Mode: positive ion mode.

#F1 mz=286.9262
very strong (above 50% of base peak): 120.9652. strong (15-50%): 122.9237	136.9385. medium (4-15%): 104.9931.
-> Reads as inorganic or metal-containing ion. Retention 18.4 min. Collision energy 20.

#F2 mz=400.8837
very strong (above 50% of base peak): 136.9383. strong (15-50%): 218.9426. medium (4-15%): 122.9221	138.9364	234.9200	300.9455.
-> Reads as inorganic or metal-containing ion. Retention 18.5 min. Collision energy 20.

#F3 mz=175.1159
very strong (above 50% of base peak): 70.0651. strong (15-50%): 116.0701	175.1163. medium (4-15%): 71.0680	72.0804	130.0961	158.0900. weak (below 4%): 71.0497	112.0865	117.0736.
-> [M+H]+ of C6H14N4O2; a weak lead is Arginine, NC(N)=NCCCC(N)C(=O)O or something close to it. Likely class: Carboxylic acids and derivatives. Retention 17.0 min. Collision energy 20.
Chance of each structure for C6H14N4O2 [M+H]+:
- Arginine, NC(N)=NCCCC(N)C(=O)O (0.34)
- none of these (0.66)
Assigned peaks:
- m/z 130.0961 C5H12N3O+
- m/z 116.0701 C5H10NO2+
- m/z 72.0804 C4H10N+
- m/z 70.0651 C4H8N+

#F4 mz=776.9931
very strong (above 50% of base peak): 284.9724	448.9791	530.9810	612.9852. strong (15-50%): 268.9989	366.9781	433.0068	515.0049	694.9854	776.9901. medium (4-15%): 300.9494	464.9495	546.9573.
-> Probably not a sample metabolite as such: salt cluster ion, C16H27O20PNa9+. Retention 18.0 min. Collision energy 20.

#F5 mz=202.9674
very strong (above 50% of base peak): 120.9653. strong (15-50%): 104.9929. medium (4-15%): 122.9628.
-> Probably not a sample metabolite as such: salt cluster ion, C2H6O6PNa2+. Retention 18.1 min. Collision energy 20.

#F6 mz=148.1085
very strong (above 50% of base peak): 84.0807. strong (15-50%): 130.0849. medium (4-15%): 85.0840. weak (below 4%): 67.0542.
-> Best ion formula, uncertain: C5H14N3O2+. Another ion of the same compound would help confirm this. Retention 16.3 min. Collision energy 20.

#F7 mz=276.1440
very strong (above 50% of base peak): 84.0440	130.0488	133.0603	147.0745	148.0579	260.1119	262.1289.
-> Best ion formula, uncertain: C12H22NO6+. Retention 10.6 min. Collision energy 20.
Assigned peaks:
- m/z 262.1289 C11H20NO6+
- m/z 260.1119 C11H18NO6+
- m/z 130.0488 C5H8NO3+
- m/z 84.0440 C4H6NO+

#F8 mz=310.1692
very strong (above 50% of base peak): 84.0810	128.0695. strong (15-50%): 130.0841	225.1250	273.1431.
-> Best ion formula, uncertain: C12H25N2O7+. What was isolated is the M+1 isotope of that ion. Retention 15.6 min. Collision energy 20.

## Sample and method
Species: Homo sapiens
MS platform: Bruker Impact II QqTOF
Clinical group: compensated NAFLD-related cirrhosis
Material: serum
Method: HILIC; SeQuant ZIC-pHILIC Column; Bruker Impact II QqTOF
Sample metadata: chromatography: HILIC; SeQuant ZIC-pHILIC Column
Dataset: Cirrhosis-related metabolomics study
